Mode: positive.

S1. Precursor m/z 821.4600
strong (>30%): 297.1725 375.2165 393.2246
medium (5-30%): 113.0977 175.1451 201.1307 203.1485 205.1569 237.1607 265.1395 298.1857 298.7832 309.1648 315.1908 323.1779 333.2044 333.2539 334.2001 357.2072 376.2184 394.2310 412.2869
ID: Best ion formula, uncertain: C44H69O14+. Retention 797 s.
Peaks:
m/z 113.0977 C7H13O+
m/z 205.1569 C14H21O+
m/z 297.1725 C16H25O5+
m/z 309.1648 C24H21+
m/z 323.1779 C25H23+
m/z 333.2044 C20H29O4+
m/z 333.2539 C25H33+
m/z 357.2072 C22H29O4+
m/z 375.2165 C22H31O5+

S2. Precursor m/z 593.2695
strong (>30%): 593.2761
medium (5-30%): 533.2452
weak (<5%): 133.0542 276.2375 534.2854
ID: Best ion formula, uncertain: C32H42NaO9+. This scan alone may not settle the call. Retention 1299 s.

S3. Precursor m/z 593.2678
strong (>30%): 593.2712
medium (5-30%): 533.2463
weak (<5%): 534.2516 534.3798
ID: Best ion formula, uncertain: C32H42NaO9+. This scan alone may not settle the call. Retention 1300 s.
Peaks:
m/z 533.2463 C30H38NaO7+ (C2H4O2 lost)
m/z 593.2712 C32H42NaO9+ (precursor)

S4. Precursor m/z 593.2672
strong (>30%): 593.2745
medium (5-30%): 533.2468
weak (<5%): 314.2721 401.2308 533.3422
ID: Best ion formula, uncertain: C32H42NaO9+. This scan alone may not settle the call. Retention 1301 s.
Peaks:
m/z 533.2468 C30H38NaO7+ (C2H4O2 lost)
m/z 593.2745 C32H42NaO9+ (precursor)

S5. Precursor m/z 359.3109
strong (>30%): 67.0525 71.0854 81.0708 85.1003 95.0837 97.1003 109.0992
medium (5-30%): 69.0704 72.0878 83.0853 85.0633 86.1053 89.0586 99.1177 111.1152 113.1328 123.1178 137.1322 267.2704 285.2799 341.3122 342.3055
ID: Tentatively the lipid MG 18:0 (C21H42O4, [M+H]+). Retention 1322 s.
Peaks:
m/z 67.0525 C5H7+
m/z 69.0704 C5H9+
m/z 71.0854 C5H11+
m/z 81.0708 C6H9+
m/z 83.0853 C6H11+
m/z 85.0633 C5H9O+
m/z 85.1003 C6H13+
m/z 95.0837 C7H11+
m/z 97.1003 C7H13+
m/z 99.1177 C7H15+
m/z 109.0992 C8H13+
m/z 111.1152 C8H15+
m/z 113.1328 C8H17+
m/z 123.1178 C9H15+
m/z 137.1322 C10H17+
m/z 267.2704 C18H35O+ (C3H8O3 lost)
m/z 285.2799 C18H37O2+ (C3H6O2 lost)

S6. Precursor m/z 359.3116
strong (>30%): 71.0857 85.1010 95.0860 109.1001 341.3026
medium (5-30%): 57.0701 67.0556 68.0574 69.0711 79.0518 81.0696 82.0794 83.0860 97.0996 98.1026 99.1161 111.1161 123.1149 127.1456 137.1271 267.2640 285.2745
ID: Tentatively the lipid MG 18:0 (C21H42O4, [M+H]+). This scan alone may not settle the call. Retention 1327 s.
Peaks:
m/z 57.0701 C4H9+
m/z 67.0556 C5H7+
m/z 69.0711 C5H9+
m/z 71.0857 C5H11+
m/z 81.0696 C6H9+
m/z 83.0860 C6H11+
m/z 85.1010 C6H13+
m/z 95.0860 C7H11+
m/z 97.0996 C7H13+
m/z 99.1161 C7H15+
m/z 109.1001 C8H13+
m/z 111.1161 C8H15+
m/z 123.1149 C9H15+
m/z 341.3026 C21H41O3+ (H2O lost)

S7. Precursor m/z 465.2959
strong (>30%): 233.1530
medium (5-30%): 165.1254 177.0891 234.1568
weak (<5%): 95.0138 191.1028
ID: Best ion formula, uncertain: C30H41O4+. Retention 1336 s.
Peaks:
m/z 95.0138 C5H3O2+
m/z 165.1254 C11H17O+
m/z 177.0891 C11H13O2+
m/z 233.1530 C15H21O2+

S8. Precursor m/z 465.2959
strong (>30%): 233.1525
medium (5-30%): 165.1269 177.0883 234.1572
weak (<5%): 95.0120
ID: Best ion formula, uncertain: C30H41O4+. Retention 1337 s.
Peaks:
m/z 95.0120 C5H3O2+
m/z 165.1269 C11H17O+
m/z 233.1525 C15H21O2+

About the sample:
Sample origin: Eremophila weldii
Mass spectrometer: micrOTOF-Q II
Setting: eremean
Material: leaf extract
Phylogenetic clade: h10
Project: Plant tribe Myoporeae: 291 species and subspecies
